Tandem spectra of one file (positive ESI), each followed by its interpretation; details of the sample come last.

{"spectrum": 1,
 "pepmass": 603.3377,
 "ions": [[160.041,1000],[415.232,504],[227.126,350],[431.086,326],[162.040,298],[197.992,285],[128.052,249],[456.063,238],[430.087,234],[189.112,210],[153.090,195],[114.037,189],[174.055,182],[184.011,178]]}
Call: Composition C30H51O12+; not identified further. This scan alone may not settle the call. Much of the strong signal is not assigned to this ion. Observed at 4.5 min.

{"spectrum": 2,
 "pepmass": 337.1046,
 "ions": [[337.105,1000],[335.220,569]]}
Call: Best ion formula, uncertain: C18H18NaO5+. This ion alone may not settle the call. Observed at 4.6 min.

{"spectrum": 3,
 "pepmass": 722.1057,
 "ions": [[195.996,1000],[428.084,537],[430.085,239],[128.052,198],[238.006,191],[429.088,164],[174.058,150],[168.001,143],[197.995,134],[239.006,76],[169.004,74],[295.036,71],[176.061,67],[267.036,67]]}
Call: Best ion formula, uncertain: C31H28Cl2F2N5O7S+. Estimated probability 0.65. Observed at 4.7 min.
Candidates for C31H27Cl2F2N5O7S [M+H]+, with the chance of each: 20% Cc1onc(-c2c(F)cccc2Cl)c1C(=O)NCC(=O)N1C(CNC(=O)c2c(-c3c(F)cccc3Cl)noc2C)SC(C)(C)C1C(=O)O (in silico); 80% not listed

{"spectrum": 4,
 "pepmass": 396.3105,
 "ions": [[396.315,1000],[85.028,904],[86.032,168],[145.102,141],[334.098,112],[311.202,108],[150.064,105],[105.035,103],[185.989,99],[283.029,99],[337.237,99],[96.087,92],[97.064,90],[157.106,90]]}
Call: Losses from the precursor: C3H9N to 337.237. Small ions: 85.028 C4H5O2+. Observed at 4.7 min.

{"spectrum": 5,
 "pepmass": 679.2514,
 "ions": [[337.106,1000,"C20H17O5+"],[365.136,971,"C18H17N6O3+"],[366.136,231],[338.109,200],[619.221,180,"C35H31N4O7+"],[179.006,138],[150.064,99],[620.239,90],[160.991,65],[227.080,65],[371.089,65,"C19H11N6O3+"],[304.250,59],[129.070,58,"C10H9+"],[306.057,56]]}
Call: Best ion formula, uncertain: C36H35N6O8+. Estimated probability 0.57. Observed at 4.8 min.

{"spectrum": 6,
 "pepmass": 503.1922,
 "ions": [[149.060,1000,"C9H9O2+"],[105.033,265,"C7H5O+"],[193.088,173],[150.063,122],[337.127,77,"C17H21O7+"],[99.043,42]]}
Call: C26H31O10+; most likely C26H30O10 as [M+H]+. No structure assigned. This scan alone may not settle the call. Estimated probability 0.72. Observed at 4.9 min.
Candidates for C26H30O10 [M+H]+, with the chance of each: 11% O=C(CCC(=O)OCCOCCOC(=O)c1ccccc1)OCCOCCOC(=O)c1ccccc1 (in silico); 89% not listed

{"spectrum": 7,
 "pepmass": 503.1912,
 "ions": [[149.060,1000,"C9H9O2+"],[105.032,385],[193.086,118,"C11H13O3+"],[99.042,102],[163.076,91,"C10H11O2+"],[337.123,64,"C24H17O2+"],[337.110,59],[171.114,55],[215.104,47],[373.224,47],[126.104,45],[500.296,45],[247.089,44],[150.057,43]]}
Call: C26H31O10+; most likely C26H30O10 as [M+H]+. No structure assigned. This scan alone may not settle the call. Estimated probability 0.92. Observed at 4.9 min.
Candidates for C26H30O10 [M+H]+, with the chance of each: 20% O=C(CCC(=O)OCCOCCOC(=O)c1ccccc1)OCCOCCOC(=O)c1ccccc1 (in silico); 80% not listed

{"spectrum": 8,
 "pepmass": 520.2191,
 "ions": [[149.060,1000,"C9H9O2+"],[105.034,230,"C7H5O+"],[184.073,188,"C9H12O4+•"],[337.126,155],[150.060,154],[517.283,94],[125.002,83],[507.495,83],[294.213,81],[193.086,75,"C11H13O3+"],[319.062,71],[208.129,65],[421.018,60],[124.085,59]]}
Call: C26H34NO10+; most likely C26H30O10 as [M+NH4]+. No structure assigned. This scan alone may not settle the call. Estimated probability 0.79. Observed at 4.9 min.
Candidates for C26H30O10 [M+NH4]+, with the chance of each: 17% O=C(CCC(=O)OCCOCCOC(=O)c1ccccc1)OCCOCCOC(=O)c1ccccc1 (in silico); 83% not listed

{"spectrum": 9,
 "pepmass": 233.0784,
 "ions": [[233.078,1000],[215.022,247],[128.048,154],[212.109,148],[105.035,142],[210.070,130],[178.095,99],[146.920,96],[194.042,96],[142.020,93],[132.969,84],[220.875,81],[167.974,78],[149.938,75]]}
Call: Best ion formula, uncertain: C11H14NaO4+. This scan alone may not settle the call. Observed at 4.9 min.

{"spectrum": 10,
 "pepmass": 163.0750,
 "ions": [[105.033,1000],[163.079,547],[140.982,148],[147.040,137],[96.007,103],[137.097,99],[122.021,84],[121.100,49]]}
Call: Tentative formulas, best first: C10H11O2+ (score 0.48, explains 34%). Observed at 4.9 min.

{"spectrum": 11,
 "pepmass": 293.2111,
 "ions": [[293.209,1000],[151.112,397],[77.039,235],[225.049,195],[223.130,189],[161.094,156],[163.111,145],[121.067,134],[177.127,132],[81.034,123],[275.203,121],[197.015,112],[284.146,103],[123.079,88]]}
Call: Composition C18H29O3+; not identified further. Observed at 4.9 min.

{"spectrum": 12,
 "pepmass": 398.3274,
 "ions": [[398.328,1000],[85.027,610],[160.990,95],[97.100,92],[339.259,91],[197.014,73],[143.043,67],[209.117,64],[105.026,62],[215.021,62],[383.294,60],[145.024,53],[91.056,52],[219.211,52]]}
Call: Composition C23H44NO4+; not identified further. This scan alone may not settle the call. Observed at 4.9 min.

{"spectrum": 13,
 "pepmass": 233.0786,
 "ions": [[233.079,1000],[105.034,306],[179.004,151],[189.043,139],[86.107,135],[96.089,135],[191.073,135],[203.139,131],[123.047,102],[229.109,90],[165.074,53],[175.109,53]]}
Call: Best ion formula, uncertain: C11H14NaO4+. This scan alone may not settle the call. Observed at 5.0 min.

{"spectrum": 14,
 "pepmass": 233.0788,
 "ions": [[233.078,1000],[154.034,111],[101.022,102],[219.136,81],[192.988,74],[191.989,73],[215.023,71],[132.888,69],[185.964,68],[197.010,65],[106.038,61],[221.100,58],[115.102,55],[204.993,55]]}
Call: Best ion formula, uncertain: C11H14NaO4+. This scan alone may not settle the call. Observed at 5.0 min.

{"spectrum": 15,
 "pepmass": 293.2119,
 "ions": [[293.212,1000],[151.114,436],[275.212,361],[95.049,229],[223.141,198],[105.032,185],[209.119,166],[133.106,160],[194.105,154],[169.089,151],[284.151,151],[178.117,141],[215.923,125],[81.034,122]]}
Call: Best ion formula, uncertain: C18H29O3+. This scan alone may not settle the call. Much of the strong signal is not assigned to this ion. Observed at 5.0 min.

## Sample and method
Sample origin: Homo sapiens
Acquired on: maXis
Clinical group: vaginal birth
Material: stool
Treatment: antibiotic use within <1 week
Extract: 90% EtOH
Dataset: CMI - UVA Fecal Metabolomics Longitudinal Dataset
